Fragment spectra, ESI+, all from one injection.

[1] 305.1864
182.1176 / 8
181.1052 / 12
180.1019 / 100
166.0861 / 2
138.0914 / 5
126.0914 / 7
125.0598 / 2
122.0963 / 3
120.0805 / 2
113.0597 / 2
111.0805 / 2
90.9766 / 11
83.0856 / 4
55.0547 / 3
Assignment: Best ion formula, uncertain: C17H25N2O3+. May be an in-source fragment. (p = 0.81). Eluted at 3.8 min.
Peak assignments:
  182.1176 C10H16NO2+ (C7H9NO lost)
  180.1019 C10H14NO2+ (C7H11NO lost)
  138.0914 C8H12NO+ (C9H13NO2 lost)
  126.0914 C7H12NO+ (C10H13NO2 lost)
  83.0856 C6H11+

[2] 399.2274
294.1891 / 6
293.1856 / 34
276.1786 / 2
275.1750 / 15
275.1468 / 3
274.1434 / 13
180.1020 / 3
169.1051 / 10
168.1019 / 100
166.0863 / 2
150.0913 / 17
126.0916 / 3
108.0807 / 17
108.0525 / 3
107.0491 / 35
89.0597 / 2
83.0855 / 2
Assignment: Likely formula C23H30N2O4 ([M+H]+, ion C23H31N2O4+). (p = 0.85). Eluted at 3.8 min.
Peak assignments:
  293.1856 C16H25N2O3+ (C7H6O lost)
  275.1750 C16H23N2O2+ (C7H8O2 lost)
  274.1434 C16H20NO3+ (C7H11NO lost)
  168.1019 C9H14NO2+
  150.0913 C9H12NO+
  108.0807 C7H10N+
  107.0491 C7H7O+

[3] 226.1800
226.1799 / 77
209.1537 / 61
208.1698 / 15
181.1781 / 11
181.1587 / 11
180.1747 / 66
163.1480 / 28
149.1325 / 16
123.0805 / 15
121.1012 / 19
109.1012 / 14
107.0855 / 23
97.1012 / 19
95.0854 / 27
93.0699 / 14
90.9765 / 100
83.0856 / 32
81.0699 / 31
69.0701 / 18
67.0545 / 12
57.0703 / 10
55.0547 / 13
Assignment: Best ion formula, uncertain: C13H24NO2+. (p = 0.88). Eluted at 3.8 min.
Peak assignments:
  226.1799 precursor
  209.1537 C13H21O2+ (NH3 lost)
  208.1698 C13H22NO+ (H2O lost)
  181.1587 C12H21O+ (CH3NO lost)
  180.1747 C12H22N+ (CH2O2 lost)
  163.1480 C12H19+ (CH5NO2 lost)
  149.1325 C11H17+ (C2H7NO2 lost)
  123.0805 C8H11O+ (C5H13NO lost)
  121.1012 C9H13+ (C4H11NO2 lost)
  109.1012 C8H13+ (C5H11NO2 lost)
  107.0855 C8H11+ (C5H13NO2 lost)
  97.1012 C7H13+ (C6H11NO2 lost)
  95.0854 C7H11+ (C6H13NO2 lost)
  93.0699 C7H9+ (C6H15NO2 lost)
  83.0856 C6H11+ (C7H13NO2 lost)
  81.0699 C6H9+ (C7H15NO2 lost)
  69.0701 C5H9+ (C8H15NO2 lost)
  67.0545 C5H7+ (C8H17NO2 lost)
  57.0703 C4H9+ (C9H15NO2 lost)
  55.0547 C4H7+ (C9H17NO2 lost)

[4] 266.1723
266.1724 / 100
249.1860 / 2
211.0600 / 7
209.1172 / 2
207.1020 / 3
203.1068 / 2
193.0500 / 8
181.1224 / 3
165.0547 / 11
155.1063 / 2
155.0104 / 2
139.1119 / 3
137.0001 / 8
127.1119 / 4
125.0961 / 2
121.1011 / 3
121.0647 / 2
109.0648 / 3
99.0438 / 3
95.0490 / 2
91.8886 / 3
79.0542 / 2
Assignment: Best ion formula, uncertain: C13H25NNaO3+. This ion alone may not settle the call. Eluted at 3.8 min.

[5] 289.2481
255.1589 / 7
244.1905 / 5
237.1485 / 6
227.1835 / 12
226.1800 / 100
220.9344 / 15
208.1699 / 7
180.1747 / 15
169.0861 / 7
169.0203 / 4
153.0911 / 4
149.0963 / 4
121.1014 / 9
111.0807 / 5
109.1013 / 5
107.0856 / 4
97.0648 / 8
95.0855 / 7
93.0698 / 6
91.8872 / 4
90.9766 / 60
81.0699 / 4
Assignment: Best ion formula, uncertain: C15H33N2O3+. (p = 0.51). Eluted at 3.8 min.
Structure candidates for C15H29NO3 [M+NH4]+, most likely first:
  CCNC(=O)CCCCCCCCCCCC(=O)O (in silico) (4%)
  Gly-C13:0, CCCCCCCCCCCCC(=O)NCC(=O)O (4%)
  CN(C)C(=O)CCCCCCCCCCCC(=O)O (in silico) (3%)
  something else (89%)
Peak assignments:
  244.1905 C13H26NO3+ (C2H7N lost)
  226.1800 C13H24NO2+ (C2H9NO lost)
  208.1699 C13H22NO+ (C2H11NO2 lost)
  180.1747 C12H22N+ (C3H11NO3 lost)
  149.0963 C10H13O+ (C5H20N2O2 lost)
  121.1014 C9H13+ (C6H20N2O3 lost)
  111.0807 C7H11O+ (C8H22N2O2 lost)
  109.1013 C8H13+ (C7H20N2O3 lost)
  107.0856 C8H11+ (C7H22N2O3 lost)
  97.0648 C6H9O+ (C9H24N2O2 lost)
  95.0855 C7H11+ (C8H22N2O3 lost)
  93.0698 C7H9+ (C8H24N2O3 lost)
  81.0699 C6H9+

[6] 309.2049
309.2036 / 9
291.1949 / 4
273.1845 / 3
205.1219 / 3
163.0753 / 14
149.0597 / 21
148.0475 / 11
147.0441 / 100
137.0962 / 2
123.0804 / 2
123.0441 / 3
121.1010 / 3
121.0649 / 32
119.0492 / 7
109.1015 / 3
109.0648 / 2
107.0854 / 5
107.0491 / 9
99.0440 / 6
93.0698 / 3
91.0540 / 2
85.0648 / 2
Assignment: Best ion formula, uncertain: C18H29O4+. This scan alone may not settle the call. (p = 0.62). Eluted at 3.8 min.
Peak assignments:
  309.2036 precursor
  291.1949 C18H27O3+ (H2O lost)
  163.0753 C10H11O2+ (C8H18O2 lost)
  149.0597 C9H9O2+ (C9H20O2 lost)
  147.0441 C9H7O2+ (C9H22O2 lost)
  121.0649 C8H9O+ (C10H20O3 lost)
  119.0492 C8H7O+ (C10H22O3 lost)
  107.0854 C8H11+
  107.0491 C7H7O+
  99.0440 C5H7O2+

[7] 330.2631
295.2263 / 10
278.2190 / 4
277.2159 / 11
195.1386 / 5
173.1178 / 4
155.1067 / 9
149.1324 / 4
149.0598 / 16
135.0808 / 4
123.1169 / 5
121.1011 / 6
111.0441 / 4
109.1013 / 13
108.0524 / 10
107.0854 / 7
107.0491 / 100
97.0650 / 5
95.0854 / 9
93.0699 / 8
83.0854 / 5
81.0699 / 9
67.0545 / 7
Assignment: Best ion formula, uncertain: C18H36NO4+. (p = 0.68). Eluted at 3.9 min.
Peak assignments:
  295.2263 C18H31O3+ (H2O + NH3 lost)
  277.2159 C18H29O2+ (2 H2O + NH3 lost)
  173.1178 C9H17O3+ (C9H19NO lost)
  155.1067 C9H15O2+ (C9H21NO2 lost)
  149.1324 C11H17+ (C7H19NO4 lost)
  149.0598 C9H9O2+ (C9H27NO2 lost)
  135.0808 C9H11O+ (C9H25NO3 lost)
  123.1169 C9H15+
  121.1011 C9H13+
  111.0441 C6H7O2+
  109.1013 C8H13+
  107.0854 C8H11+
  107.0491 C7H7O+
  97.0650 C6H9O+
  95.0854 C7H11+
  93.0699 C7H9+
  83.0854 C6H11+
  81.0699 C6H9+
  67.0545 C5H7+

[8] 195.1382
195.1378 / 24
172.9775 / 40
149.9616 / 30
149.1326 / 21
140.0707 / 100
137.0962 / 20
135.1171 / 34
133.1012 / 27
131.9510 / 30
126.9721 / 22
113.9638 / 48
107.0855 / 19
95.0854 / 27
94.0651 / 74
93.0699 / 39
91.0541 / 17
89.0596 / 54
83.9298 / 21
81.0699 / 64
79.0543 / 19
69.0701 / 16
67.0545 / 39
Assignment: Composition C12H19O2+; not identified further. (p = 0.99). Eluted at 3.9 min.
Peak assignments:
  195.1378 precursor
  149.1326 C11H17+ (CH2O2 lost)
  137.0962 C9H13O+ (C3H6O lost)
  135.1171 C10H15+ (C2H4O2 lost)
  133.1012 C10H13+ (C2H6O2 lost)
  107.0855 C8H11+ (C4H8O2 lost)
  95.0854 C7H11+ (C5H8O2 lost)
  93.0699 C7H9+ (C5H10O2 lost)
  91.0541 C7H7+ (C5H12O2 lost)
  81.0699 C6H9+ (C6H10O2 lost)
  79.0543 C6H7+ (C6H12O2 lost)
  69.0701 C5H9+ (C7H10O2 lost)
  67.0545 C5H7+ (C7H12O2 lost)

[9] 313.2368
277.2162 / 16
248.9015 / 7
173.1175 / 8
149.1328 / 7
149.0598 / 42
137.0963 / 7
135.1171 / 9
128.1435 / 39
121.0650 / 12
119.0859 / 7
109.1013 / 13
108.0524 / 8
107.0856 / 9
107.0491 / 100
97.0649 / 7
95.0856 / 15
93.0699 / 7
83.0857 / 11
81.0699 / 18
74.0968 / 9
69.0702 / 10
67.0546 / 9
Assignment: Likely formula C18H32O4 ([M+H]+, ion C18H33O4+). (p = 0.76). Eluted at 3.9 min.
Peak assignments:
  277.2162 C18H29O2+ (2 H2O lost)
  173.1175 C9H17O3+ (C9H16O lost)
  149.1328 C11H17+ (C7H16O4 lost)
  149.0598 C9H9O2+ (C9H24O2 lost)
  137.0963 C9H13O+ (C9H20O3 lost)
  135.1171 C10H15+ (C8H18O4 lost)
  121.0650 C8H9O+ (C10H24O3 lost)
  119.0859 C9H11+ (C9H22O4 lost)
  109.1013 C8H13+
  107.0856 C8H11+
  107.0491 C7H7O+
  97.0649 C6H9O+
  95.0856 C7H11+
  93.0699 C7H9+
  83.0857 C6H11+
  81.0699 C6H9+
  69.0702 C5H9+
  67.0546 C5H7+

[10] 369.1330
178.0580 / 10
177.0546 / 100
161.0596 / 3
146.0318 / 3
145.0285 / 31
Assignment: Tentatively curcumin, COc1cc(C=CC(=O)CC(=O)C=Cc2ccc(O)c(OC)c2)ccc1O (C21H20O6, [M+H]+). Likely class: Diarylheptanoids. (p = 0.69). Eluted at 3.9 min.
Structure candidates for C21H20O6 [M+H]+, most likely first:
  curcumin, COc1cc(C=CC(=O)CC(=O)C=Cc2ccc(O)c(OC)c2)ccc1O (69%)
  COc1ccc(C=CC(=O)CC(=O)C=Cc2cccc(O)c2OC)cc1O (3%)
  something else (28%)
Peak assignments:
  177.0546 C10H9O3+ (C11H12O3 lost)
  145.0285 C9H5O2+

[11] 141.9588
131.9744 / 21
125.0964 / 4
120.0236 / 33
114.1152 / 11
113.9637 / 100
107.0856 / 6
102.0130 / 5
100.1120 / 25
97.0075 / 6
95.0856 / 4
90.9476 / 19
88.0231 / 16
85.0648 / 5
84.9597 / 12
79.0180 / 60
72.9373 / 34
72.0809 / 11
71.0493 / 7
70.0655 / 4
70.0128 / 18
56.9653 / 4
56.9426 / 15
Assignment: Reads as iron adduct ion (FeC3H4NO2+). (p = 0.97). Eluted at 3.9 min.

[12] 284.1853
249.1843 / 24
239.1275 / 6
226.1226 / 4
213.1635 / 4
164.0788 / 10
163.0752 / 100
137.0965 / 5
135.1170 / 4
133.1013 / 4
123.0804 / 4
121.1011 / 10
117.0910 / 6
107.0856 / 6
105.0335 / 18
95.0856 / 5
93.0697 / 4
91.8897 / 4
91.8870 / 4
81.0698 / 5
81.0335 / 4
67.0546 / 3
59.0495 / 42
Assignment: Likely formula C15H22O4 ([M+NH4]+, ion C15H26NO4+). Much of the strong signal is not assigned to this ion. Eluted at 3.9 min.

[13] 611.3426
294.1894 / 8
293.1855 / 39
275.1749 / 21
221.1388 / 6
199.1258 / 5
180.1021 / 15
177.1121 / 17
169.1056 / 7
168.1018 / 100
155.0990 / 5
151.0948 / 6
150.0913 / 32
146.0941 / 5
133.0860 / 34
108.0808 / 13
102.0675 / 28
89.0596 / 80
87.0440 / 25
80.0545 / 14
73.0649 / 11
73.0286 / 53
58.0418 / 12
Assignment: Best ion formula, uncertain: C33H47N4O7+. Likely class: Tetrapyrroles and derivatives. This scan alone may not settle the call. (p = 0.82). Eluted at 3.9 min.
Peak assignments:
  293.1855 C16H25N2O3+
  275.1749 C16H23N2O2+
  180.1021 C10H14NO2+
  168.1018 C9H14NO2+
  150.0913 C9H12NO+
  108.0808 C7H10N+
  87.0440 C4H7O2+
  73.0649 C4H9O+
  73.0286 C3H5O2+

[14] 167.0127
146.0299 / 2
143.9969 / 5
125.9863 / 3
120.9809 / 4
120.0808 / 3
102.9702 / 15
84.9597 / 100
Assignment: Reads as inorganic or metal-containing ion. (p = 0.80). Eluted at 4.0 min.

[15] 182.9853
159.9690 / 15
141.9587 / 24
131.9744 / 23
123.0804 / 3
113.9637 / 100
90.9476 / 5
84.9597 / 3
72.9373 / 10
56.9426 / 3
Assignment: Reads as inorganic or metal-containing ion. (p = 0.80). Eluted at 4.0 min.

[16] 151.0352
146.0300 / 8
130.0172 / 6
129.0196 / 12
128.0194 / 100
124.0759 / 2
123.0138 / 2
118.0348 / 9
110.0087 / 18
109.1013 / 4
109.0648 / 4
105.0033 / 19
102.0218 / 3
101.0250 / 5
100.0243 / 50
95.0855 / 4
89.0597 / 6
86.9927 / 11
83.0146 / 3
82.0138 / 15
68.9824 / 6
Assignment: Reads as magnesium adduct ion (MgC5H7N2O2+). (p = 0.79). Eluted at 4.0 min.

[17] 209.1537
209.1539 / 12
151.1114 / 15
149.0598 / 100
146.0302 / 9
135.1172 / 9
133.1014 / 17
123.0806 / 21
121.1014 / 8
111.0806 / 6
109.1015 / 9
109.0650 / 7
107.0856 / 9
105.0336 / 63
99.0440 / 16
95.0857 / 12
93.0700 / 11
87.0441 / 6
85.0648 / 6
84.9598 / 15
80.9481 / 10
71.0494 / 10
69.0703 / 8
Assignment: Best ion formula, uncertain: C13H21O2+. May be an in-source fragment. (p = 0.67). Eluted at 4.0 min.
Peak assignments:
  209.1539 precursor
  151.1114 C10H15O+ (C3H6O lost)
  135.1172 C10H15+ (C3H6O2 lost)
  133.1014 C10H13+ (C3H8O2 lost)
  123.0806 C8H11O+ (C5H10O lost)
  121.1014 C9H13+ (C4H8O2 lost)
  111.0806 C7H11O+ (C6H10O lost)
  109.1015 C8H13+ (C5H8O2 lost)
  109.0650 C7H9O+ (C6H12O lost)
  107.0856 C8H11+ (C5H10O2 lost)
  105.0336 C7H5O+ (C6H16O lost)
  99.0440 C5H7O2+ (C8H14 lost)
  95.0857 C7H11+ (C6H10O2 lost)
  93.0700 C7H9+ (C6H12O2 lost)
  87.0441 C4H7O2+ (C9H14 lost)
  85.0648 C5H9O+ (C8H12O lost)
  71.0494 C4H7O+ (C9H14O lost)
  69.0703 C5H9+ (C8H12O2 lost)

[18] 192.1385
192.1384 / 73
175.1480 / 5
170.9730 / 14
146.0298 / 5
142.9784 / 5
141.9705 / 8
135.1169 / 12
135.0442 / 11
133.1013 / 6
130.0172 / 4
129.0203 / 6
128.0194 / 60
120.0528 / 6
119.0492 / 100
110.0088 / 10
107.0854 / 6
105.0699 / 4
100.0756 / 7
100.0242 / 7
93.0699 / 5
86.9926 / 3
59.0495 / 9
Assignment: Best ion formula, uncertain: C12H18NO+. (p = 0.64). Eluted at 4.0 min.
Peak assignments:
  192.1384 precursor
  135.1169 C10H15+ (C2H3NO lost)
  133.1013 C10H13+ (C2H5NO lost)
  119.0492 C8H7O+ (C4H11N lost)
  107.0854 C8H11+ (C4H7NO lost)
  105.0699 C8H9+ (C4H9NO lost)
  100.0756 C5H10NO+ (C7H8 lost)
  93.0699 C7H9+ (C5H9NO lost)
  59.0495 C3H7O+ (C9H11N lost)

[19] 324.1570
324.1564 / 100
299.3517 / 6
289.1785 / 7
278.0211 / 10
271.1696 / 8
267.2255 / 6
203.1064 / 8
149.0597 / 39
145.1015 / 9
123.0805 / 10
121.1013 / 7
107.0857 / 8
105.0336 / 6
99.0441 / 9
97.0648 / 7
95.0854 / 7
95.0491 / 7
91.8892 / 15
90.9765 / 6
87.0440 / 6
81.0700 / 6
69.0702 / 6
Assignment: Best ion formula, uncertain: C18H23NNaO3+. This scan alone may not settle the call. (p = 0.79). Eluted at 4.0 min.
Peak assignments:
  324.1564 precursor
  271.1696 C18H23O2+ (NNaO lost)
  203.1064 C13H15O2+ (C5H8NNaO lost)
  149.0597 C9H9O2+ (C9H14NNaO lost)
  145.1015 C11H13+ (C7H10NNaO3 lost)
  123.0805 C8H11O+
  121.1013 C9H13+
  107.0857 C8H11+
  105.0336 C7H5O+
  99.0441 C5H7O2+
  97.0648 C6H9O+
  95.0854 C7H11+
  95.0491 C6H7O+
  87.0440 C4H7O2+
  81.0700 C6H9+
  69.0702 C5H9+

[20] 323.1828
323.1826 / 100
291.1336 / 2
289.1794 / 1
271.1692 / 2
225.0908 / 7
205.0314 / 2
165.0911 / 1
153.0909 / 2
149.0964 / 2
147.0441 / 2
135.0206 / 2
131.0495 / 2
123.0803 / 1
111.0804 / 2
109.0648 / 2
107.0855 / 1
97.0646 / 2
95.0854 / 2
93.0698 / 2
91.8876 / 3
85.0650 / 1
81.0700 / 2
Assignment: Likely formula C16H28O5 ([M+Na]+, ion C16H28NaO5+). This ion alone may not settle the call. (p = 0.89). Eluted at 4.1 min.
Peak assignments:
  323.1826 precursor
  165.0911 C10H13O2+ (C6H15NaO3 lost)
  153.0909 C9H13O2+ (C7H15NaO3 lost)
  149.0964 C10H13O+ (C6H15NaO4 lost)
  147.0441 C9H7O2+ (C7H21NaO3 lost)
  131.0495 C9H7O+ (C7H21NaO4 lost)
  123.0803 C8H11O+
  111.0804 C7H11O+
  109.0648 C7H9O+
  107.0855 C8H11+
  97.0646 C6H9O+
  95.0854 C7H11+
  93.0698 C7H9+
  85.0650 C5H9O+
  81.0700 C6H9+

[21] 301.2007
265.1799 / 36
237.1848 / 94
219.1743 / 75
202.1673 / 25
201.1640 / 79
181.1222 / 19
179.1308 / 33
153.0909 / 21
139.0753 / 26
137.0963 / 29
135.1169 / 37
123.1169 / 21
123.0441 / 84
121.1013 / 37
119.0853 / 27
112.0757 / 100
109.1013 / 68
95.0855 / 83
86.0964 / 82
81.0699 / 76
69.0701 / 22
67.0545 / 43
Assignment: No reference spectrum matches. No confident formula. Losses from the precursor: 2 H2O to 265.1799, CH2O2 + H2O to 237.1848. Fragments with one fitting formula: 153.0909 C9H13O2+, 139.0753 C8H11O2+, 137.0963 C9H13O+, 135.1169 C10H15+, 123.1169 C9H15+, 121.1013 C9H13+, 112.0757 C6H10NO+, 109.1013 C8H13+, 95.0855 C7H11+, 86.0964 C5H12N+, 81.0699 C6H9+, 69.0701 C5H9+, 67.0545 C5H7+. Often a marker: 86.0964 (leucine or isoleucine immonium); isomers are possible. Eluted at 4.1 min.

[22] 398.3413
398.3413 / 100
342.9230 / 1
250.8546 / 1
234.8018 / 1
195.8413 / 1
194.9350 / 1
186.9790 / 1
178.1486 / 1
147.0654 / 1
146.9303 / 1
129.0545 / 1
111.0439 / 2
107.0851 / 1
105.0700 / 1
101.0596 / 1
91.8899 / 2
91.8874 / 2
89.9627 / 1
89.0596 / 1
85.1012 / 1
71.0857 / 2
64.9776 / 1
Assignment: Best ion formula, uncertain: C27H44NO+. This scan alone may not settle the call. Eluted at 4.1 min.
